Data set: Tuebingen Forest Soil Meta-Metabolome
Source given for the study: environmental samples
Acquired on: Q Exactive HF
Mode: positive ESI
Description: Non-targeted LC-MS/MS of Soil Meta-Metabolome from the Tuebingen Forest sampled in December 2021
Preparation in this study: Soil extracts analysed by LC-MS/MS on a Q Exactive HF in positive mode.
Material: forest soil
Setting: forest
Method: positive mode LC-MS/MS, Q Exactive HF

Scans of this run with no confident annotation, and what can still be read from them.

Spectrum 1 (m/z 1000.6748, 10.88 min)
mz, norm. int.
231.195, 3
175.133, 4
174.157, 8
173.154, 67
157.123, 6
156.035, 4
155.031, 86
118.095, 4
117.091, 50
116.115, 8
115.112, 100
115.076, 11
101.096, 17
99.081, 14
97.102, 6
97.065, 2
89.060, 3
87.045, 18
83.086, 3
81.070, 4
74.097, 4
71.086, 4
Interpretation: Small ions: 173.154 C10H21O2+, 157.123 C9H17O2+, 117.091 C6H13O2+, 115.112 C7H15O+, 115.076 C6H11O2+, 101.096 C6H13O+, 99.081 C6H11O+, 97.102 C7H13+, 87.045 C4H7O2+. No formula scored well. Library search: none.

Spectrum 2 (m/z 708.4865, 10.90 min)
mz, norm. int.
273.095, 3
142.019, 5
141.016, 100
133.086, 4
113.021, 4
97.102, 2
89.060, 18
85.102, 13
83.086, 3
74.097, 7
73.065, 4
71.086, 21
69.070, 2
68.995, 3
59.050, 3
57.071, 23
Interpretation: Small ions: 89.060 C4H9O2+, 85.102 C6H13+, 74.097 C4H12N+, 71.086 C5H11+. Candidate ion formulas, none certain: C34H71NNaO12+ (79% of fragment height). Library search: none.

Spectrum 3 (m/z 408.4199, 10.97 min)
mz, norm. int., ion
408.420, 23, C27H54NO+ precursor
216.868, 5, 
216.842, 4, 
133.142, 7, 
132.138, 100, C7H18NO+
123.117, 7, 
111.117, 16, C8H15+
109.102, 13, C8H13+
100.112, 58, C6H14N+
97.102, 28, C7H13+
95.086, 18, C7H11+
89.060, 7, 
83.086, 39, C6H11+
81.070, 18, C6H9+
74.097, 3, 
71.086, 6, C5H11+
70.074, 5, 
69.070, 83, C5H9+
67.055, 7, C5H7+
58.066, 12, C3H8N+
57.071, 15, C4H9+
55.055, 27, C4H7+
Interpretation: Best ion formula, uncertain: C27H54NO+.

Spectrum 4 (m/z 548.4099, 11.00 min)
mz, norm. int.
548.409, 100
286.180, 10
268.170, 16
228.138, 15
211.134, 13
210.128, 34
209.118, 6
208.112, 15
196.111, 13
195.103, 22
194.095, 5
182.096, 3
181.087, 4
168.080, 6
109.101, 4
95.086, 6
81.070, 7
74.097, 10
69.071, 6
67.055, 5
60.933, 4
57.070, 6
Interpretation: Small ions: 109.101 C8H13+, 95.086 C7H11+, 74.097 C4H12N+, 67.055 C5H7+. No formula scored well. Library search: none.

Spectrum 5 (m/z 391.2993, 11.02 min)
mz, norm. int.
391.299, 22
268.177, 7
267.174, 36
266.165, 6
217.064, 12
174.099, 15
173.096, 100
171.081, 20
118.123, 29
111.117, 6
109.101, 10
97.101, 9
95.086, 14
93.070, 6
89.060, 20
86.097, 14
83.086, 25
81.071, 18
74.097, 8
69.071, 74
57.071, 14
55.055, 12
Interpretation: Small ions: 118.123 C6H16NO+, 111.117 C8H15+, 109.101 C8H13+, 97.101 C7H13+, 95.086 C7H11+, 93.070 C7H9+, 89.060 C4H9O2+, 86.097 C5H12N+, 83.086 C6H11+, 74.097 C4H12N+. No formula scored well. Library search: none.

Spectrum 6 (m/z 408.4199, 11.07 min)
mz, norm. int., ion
408.420, 22, C27H54NO+ precursor
378.409, 4, 
133.142, 7, 
132.138, 100, C7H18NO+
130.123, 4, C7H16NO+
123.117, 5, 
111.117, 18, C8H15+
109.101, 13, C8H13+
100.112, 54, C6H14N+
97.102, 30, C7H13+
95.086, 20, C7H11+
89.060, 8, 
83.086, 40, C6H11+
81.070, 21, C6H9+
74.097, 5, C4H12N+
71.086, 6, C5H11+
70.074, 5, 
69.070, 82, C5H9+
67.055, 6, C5H7+
58.066, 15, C3H8N+
57.071, 18, C4H9+
55.055, 25, C4H7+
Interpretation: Best ion formula, uncertain: C27H54NO+.

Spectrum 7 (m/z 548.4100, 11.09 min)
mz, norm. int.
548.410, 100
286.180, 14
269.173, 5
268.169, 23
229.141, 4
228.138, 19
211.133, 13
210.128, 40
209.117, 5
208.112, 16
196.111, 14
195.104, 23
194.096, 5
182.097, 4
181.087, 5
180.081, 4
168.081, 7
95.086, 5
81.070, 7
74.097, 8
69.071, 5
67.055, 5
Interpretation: Small ions: 95.086 C7H11+, 81.070 C6H9+, 74.097 C4H12N+. No formula scored well. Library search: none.

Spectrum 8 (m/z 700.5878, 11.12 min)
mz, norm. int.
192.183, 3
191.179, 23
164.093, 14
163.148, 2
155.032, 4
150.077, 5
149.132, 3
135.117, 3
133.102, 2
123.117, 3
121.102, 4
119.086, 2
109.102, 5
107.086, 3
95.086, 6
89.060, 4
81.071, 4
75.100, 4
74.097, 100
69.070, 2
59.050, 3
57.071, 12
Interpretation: Small ions: 164.093 C7H10N5+, 95.086 C7H11+, 74.097 C4H12N+. No formula scored well. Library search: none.

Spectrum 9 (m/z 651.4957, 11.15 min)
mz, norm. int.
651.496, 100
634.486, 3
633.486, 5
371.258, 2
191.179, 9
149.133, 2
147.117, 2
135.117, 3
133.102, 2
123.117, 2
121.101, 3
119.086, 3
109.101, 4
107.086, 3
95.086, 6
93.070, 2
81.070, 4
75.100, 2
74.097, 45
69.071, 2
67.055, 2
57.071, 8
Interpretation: The ion is C40H68NaO5+.

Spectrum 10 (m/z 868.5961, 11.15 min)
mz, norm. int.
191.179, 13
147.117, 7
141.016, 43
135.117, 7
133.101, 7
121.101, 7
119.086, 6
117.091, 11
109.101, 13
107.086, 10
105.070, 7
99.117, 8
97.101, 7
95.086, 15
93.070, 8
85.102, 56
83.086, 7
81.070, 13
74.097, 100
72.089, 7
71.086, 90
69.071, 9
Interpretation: Small ions: 119.086 C9H11+, 117.091 C6H13O2+, 109.101 C8H13+, 107.086 C8H11+, 105.070 C8H9+, 99.117 C7H15+, 97.101 C7H13+, 95.086 C7H11+, 93.070 C7H9+, 85.102 C6H13+, 83.086 C6H11+, 81.070 C6H9+, 74.097 C4H12N+, 71.086 C5H11+. No formula scored well. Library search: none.

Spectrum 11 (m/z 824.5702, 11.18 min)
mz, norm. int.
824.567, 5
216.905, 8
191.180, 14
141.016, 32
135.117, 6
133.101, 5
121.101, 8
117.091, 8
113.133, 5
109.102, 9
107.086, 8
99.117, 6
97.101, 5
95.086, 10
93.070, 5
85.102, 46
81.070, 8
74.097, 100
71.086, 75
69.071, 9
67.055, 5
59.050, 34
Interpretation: Small ions: 117.091 C6H13O2+, 113.133 C8H17+, 109.102 C8H13+, 107.086 C8H11+, 99.117 C7H15+, 97.101 C7H13+, 95.086 C7H11+, 93.070 C7H9+, 85.102 C6H13+, 81.070 C6H9+, 74.097 C4H12N+, 71.086 C5H11+, 67.055 C5H7+. No formula scored well. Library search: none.

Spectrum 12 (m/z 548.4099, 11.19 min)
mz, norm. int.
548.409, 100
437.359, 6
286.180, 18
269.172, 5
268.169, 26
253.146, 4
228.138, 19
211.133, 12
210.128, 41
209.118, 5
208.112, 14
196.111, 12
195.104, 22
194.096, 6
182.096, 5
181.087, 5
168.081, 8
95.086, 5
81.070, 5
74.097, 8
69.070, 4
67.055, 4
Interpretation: Small ions: 95.086 C7H11+, 81.070 C6H9+, 74.097 C4H12N+, 69.070 C5H9+. No formula scored well. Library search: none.

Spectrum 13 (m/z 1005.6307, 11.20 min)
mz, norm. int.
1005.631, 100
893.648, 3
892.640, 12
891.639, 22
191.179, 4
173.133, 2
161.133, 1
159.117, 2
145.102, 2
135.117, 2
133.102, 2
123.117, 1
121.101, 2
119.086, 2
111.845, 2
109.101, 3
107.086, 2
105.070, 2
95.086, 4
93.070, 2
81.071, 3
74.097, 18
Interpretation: Small ions: 161.133 C12H17+, 119.086 C9H11+, 109.101 C8H13+, 107.086 C8H11+, 105.070 C8H9+, 95.086 C7H11+, 93.070 C7H9+. No formula scored well. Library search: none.

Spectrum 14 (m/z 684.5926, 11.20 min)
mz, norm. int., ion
192.183, 2, 
191.179, 16, C14H23+
177.163, 3, 
163.148, 3, 
149.132, 2, 
147.117, 2, 
135.116, 3, 
133.101, 3, 
123.117, 3, 
121.102, 3, 
119.085, 3, 
109.101, 4, C8H13+
107.086, 4, C8H11+
95.086, 6, C7H11+
93.070, 2, 
83.086, 2, 
81.070, 4, 
75.100, 5, 
74.097, 100, 
69.070, 2, 
57.071, 13, C4H9+
Interpretation: Best ion formula, uncertain: C44H78NO4+.

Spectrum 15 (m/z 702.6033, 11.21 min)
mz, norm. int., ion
289.252, 3, 
192.183, 5, 
191.179, 28, C14H23+
165.097, 3, 
164.093, 38, 
163.148, 2, 
150.077, 5, 
135.117, 2, 
121.101, 3, 
109.101, 3, 
107.086, 2, 
95.086, 4, C7H11+
89.060, 2, 
81.070, 2, 
75.100, 5, 
74.097, 100, 
57.071, 12, C4H9+
Interpretation: Best ion formula, uncertain: C44H80NO5+.

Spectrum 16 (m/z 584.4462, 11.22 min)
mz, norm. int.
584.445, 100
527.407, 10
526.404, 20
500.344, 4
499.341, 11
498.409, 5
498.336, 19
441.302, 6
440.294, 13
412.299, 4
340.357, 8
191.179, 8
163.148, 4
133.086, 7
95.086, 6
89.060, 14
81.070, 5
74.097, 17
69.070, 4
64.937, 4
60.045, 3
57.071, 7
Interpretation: Small ions: 163.148 C12H19+, 95.086 C7H11+, 89.060 C4H9O2+, 81.070 C6H9+, 74.097 C4H12N+, 69.070 C5H9+. No formula scored well. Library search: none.

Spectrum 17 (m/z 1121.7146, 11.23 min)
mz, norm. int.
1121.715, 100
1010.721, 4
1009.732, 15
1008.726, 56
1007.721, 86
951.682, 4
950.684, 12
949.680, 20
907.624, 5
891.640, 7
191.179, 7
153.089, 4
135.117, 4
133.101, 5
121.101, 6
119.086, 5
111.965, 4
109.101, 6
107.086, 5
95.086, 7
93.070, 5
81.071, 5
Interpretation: Small ions: 119.086 C9H11+, 109.101 C8H13+, 107.086 C8H11+, 95.086 C7H11+, 93.070 C7H9+. No formula scored well. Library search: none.

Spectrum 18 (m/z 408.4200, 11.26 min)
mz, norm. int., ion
408.418, 26, C27H54NO+ precursor
378.410, 6, C26H52N+ (loss of CH2O)
133.142, 7, 
133.086, 5, 
132.138, 100, C7H18NO+
123.117, 9, 
111.117, 18, C8H15+
109.101, 16, C8H13+
100.112, 55, C6H14N+
97.102, 34, C7H13+
95.086, 29, C7H11+
89.060, 12, 
83.086, 45, C6H11+
81.070, 31, C6H9+
74.097, 10, C4H12N+
71.086, 9, C5H11+
70.074, 7, 
69.070, 93, C5H9+
67.055, 9, C5H7+
58.066, 22, C3H8N+
57.071, 17, C4H9+
55.055, 30, C4H7+
Interpretation: Best ion formula, uncertain: C27H54NO+.

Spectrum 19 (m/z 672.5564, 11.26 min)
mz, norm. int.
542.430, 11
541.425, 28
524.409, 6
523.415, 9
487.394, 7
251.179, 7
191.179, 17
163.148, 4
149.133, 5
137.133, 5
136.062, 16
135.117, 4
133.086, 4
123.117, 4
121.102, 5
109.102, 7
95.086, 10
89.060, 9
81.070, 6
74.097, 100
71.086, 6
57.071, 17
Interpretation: Small ions: 136.062 C5H6N5+, 109.102 C8H13+, 95.086 C7H11+, 89.060 C4H9O2+, 81.070 C6H9+. No formula scored well. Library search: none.

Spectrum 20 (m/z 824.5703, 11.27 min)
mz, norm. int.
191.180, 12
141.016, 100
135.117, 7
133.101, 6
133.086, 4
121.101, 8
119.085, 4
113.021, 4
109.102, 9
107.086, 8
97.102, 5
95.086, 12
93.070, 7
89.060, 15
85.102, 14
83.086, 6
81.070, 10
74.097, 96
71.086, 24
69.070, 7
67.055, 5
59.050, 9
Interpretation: Small ions: 109.102 C8H13+, 107.086 C8H11+, 97.102 C7H13+, 95.086 C7H11+, 93.070 C7H9+, 89.060 C4H9O2+, 85.102 C6H13+, 83.086 C6H11+, 81.070 C6H9+, 74.097 C4H12N+, 69.070 C5H9+. No formula scored well. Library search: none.

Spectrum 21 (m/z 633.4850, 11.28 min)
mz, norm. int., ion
633.484, 100, C40H66NaO4+ precursor
303.330, 2, 
191.179, 13, C14H23+
163.148, 4, C12H19+
159.118, 2, 
147.117, 3, 
137.133, 2, C10H17+
135.116, 4, 
133.102, 4, 
123.117, 3, 
121.101, 5, 
119.086, 3, C9H11+
109.101, 6, C8H13+
107.086, 4, C8H11+
95.086, 6, C7H11+
93.070, 3, C7H9+
81.070, 6, C6H9+
74.097, 27, 
71.086, 3, C5H11+
69.070, 4, C5H9+
67.055, 3, C5H7+
57.071, 6, C4H9+
Interpretation: Ion C40H66NaO4+, likely [M+Na]+ of C40H66O4; structure open. Another ion of the same compound would help confirm this.

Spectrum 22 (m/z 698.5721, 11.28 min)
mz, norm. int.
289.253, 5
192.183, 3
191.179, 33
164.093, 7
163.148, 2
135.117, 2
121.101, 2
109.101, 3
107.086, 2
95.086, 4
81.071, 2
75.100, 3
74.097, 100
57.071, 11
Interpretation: Candidate ion formulas, none certain: C44H76NO5+ (73% of fragment height). Under C44H76NO5+: main product ions: 289.253 C20H33O+, 191.179 C14H23+, 57.071 C4H9+. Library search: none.
